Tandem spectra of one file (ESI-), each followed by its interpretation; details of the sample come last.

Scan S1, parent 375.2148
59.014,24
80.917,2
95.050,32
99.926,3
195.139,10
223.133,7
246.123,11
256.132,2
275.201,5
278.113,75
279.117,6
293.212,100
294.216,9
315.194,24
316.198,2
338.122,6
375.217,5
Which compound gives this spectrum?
Neutral losses: C2H4O2 to 315.194. By mass alone: 95.050 C6H7O-, 59.014 C2H3O2-. CE 27.5.

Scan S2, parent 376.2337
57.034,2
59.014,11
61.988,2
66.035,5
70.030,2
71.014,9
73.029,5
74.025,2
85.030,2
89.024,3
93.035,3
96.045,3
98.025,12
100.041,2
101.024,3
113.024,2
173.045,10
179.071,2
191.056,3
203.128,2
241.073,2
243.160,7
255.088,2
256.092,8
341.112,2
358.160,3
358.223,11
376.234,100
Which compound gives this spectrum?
Neutral losses: H2O to 358.223. Ion formula probably C18H34NO7-. CE 27.5.

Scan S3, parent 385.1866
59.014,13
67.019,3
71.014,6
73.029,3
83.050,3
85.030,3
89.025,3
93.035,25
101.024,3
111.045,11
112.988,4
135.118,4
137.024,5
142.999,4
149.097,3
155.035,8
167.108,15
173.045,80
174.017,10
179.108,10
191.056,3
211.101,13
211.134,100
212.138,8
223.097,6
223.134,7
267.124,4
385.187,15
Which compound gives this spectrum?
Ion formula probably C19H29O8-. CE 27.5.

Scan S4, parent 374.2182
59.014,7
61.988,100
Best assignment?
By mass alone: 59.014 C2H3O2-. Ranked ion formulas (unconfirmed): C18H32NO7-, score 0.80. CE 27.5.

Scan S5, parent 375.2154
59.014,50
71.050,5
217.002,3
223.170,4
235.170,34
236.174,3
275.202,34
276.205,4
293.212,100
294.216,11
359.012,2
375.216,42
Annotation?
By mass alone: 71.050 C4H7O-, 59.014 C2H3O2-. CE 27.5.

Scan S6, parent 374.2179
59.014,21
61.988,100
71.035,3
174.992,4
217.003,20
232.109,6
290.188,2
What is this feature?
By mass alone: 59.014 C2H3O2-. Ranked ion formulas (unconfirmed): C18H32NO7-, score 0.77. CE 27.5.

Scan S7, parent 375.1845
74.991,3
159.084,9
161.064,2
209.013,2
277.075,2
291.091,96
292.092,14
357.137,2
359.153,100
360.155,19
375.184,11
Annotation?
Ranked ion formulas (unconfirmed): C20H28N2O3P-, score 0.53. The first would be C20H29N2O3P as [M-H]-. CE 27.5.

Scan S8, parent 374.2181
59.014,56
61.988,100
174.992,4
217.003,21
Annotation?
By mass alone: 59.014 C2H3O2-. Ranked ion formulas (unconfirmed): C18H32NO7-, score 0.86. CE 27.5.

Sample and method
Source given for the study: Broussonetia papyrifera
Instrument: Q Exactive
Dataset: Reference metabolome of Broussonetia papyrifera, several tissues, redundant spectra removed
